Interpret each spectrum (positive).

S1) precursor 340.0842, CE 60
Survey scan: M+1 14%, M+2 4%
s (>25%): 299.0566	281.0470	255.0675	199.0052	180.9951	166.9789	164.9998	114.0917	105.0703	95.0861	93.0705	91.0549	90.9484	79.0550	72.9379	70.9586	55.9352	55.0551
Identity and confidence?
Likely iron adduct ion: FeC14H22NO5+. Elutes at 3.5 min.

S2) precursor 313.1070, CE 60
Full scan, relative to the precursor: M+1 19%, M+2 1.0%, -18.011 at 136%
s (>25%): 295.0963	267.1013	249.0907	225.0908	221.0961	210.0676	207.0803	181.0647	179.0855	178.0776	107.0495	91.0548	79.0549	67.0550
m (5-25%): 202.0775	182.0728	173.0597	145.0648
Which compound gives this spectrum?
Likely formula C18H16O5 ([M+H]+, ion C18H17O5+). Elutes at 3.8 min.
Peaks:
67.0550: C5H7+
79.0549: C6H7+
91.0548: C7H7+
107.0495: C7H7O+
145.0648: C10H9O+
173.0597: C11H9O2+
178.0776: C14H10+•
179.0855: C14H11+
181.0647: C13H9O+
182.0728: C13H10O+•
202.0775: C16H10+•
207.0803: C15H11O+
210.0676: C14H10O2+•
221.0961: C16H13O+

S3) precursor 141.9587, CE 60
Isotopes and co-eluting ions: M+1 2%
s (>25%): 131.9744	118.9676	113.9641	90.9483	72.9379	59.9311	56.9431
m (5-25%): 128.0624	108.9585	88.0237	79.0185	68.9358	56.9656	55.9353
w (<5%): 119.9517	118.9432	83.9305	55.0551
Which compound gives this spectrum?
Reads as inorganic or metal-containing ion. Elutes at 3.7 min.

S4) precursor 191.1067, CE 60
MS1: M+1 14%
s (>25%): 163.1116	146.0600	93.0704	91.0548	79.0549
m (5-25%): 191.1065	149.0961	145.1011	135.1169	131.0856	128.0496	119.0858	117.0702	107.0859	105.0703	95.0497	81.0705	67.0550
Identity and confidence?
The ion is C12H15O2+. Elutes at 3.5 min.
Peaks:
67.0550: C5H7+
79.0549: C6H7+
81.0705: C6H9+
91.0548: C7H7+
93.0704: C7H9+
95.0497: C6H7O+
105.0703: C8H9+
107.0859: C8H11+
117.0702: C9H9+
119.0858: C9H11+
131.0856: C10H11+
135.1169: C10H15+
145.1011: C11H13+
149.0961: C10H13O+
163.1116: C11H15O+
191.1065: precursor

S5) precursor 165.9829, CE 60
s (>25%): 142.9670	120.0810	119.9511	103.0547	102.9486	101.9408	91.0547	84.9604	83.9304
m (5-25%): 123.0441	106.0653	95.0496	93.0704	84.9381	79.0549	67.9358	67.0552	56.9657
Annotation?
Likely chromium adduct ion: CrC4H6N2O2+. Elutes at 3.7 min.

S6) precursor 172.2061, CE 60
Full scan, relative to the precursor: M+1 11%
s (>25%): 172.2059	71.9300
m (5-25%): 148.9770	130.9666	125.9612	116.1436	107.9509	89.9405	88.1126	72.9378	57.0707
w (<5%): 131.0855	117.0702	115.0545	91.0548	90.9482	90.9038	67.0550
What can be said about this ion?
Tentative composition C11H26N+. Elutes at 3.8 min.

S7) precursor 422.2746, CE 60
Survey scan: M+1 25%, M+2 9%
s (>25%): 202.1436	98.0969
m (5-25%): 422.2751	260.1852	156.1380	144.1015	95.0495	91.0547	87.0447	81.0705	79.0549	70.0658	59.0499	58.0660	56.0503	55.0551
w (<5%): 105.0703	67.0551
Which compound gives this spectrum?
Ranked ion formulas (unconfirmed): C20H40NO8+ (49% of fragment height). If C20H40NO8+: fragment formulas: 202.1436 C10H20NO3+, 156.1380 C9H18NO+, 105.0703 C8H9+, 95.0495 C6H7O+, 91.0547 C7H7+, 87.0447 C4H7O2+, 81.0705 C6H9+, 79.0549 C6H7+, 67.0551 C5H7+, 59.0499 C3H7O+, 55.0551 C4H7+. Elutes at 3.8 min.

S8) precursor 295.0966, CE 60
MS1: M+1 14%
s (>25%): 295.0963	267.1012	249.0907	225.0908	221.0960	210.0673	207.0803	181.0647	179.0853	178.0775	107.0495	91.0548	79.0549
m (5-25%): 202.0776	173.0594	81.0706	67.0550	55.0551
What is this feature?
The ion is C18H15O4+. Elutes at 3.8 min.
Peaks:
55.0551: C4H7+
67.0550: C5H7+
79.0549: C6H7+
81.0706: C6H9+
91.0548: C7H7+
107.0495: C7H7O+
173.0594: C11H9O2+
178.0775: C14H10+•
179.0853: C14H11+
181.0647: C13H9O+
202.0776: C16H10+•
207.0803: C15H11O+
221.0960: C16H13O+
295.0963: precursor

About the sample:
Organism: Rattus norvegicus
Acquired on: Thermo Q Exactive Orbitrap
Run details: health: CCl4-induced liver fibrosis; material: feces; dose: 100 mg/kg body weight; time: 2 weeks; chromatography: Reversed phase; ACQUITY UPLC HSS T3 (100 x 2.1mm, 1.8um); treatment: 40% CCl4 + corn oil(Two times each week)
Project: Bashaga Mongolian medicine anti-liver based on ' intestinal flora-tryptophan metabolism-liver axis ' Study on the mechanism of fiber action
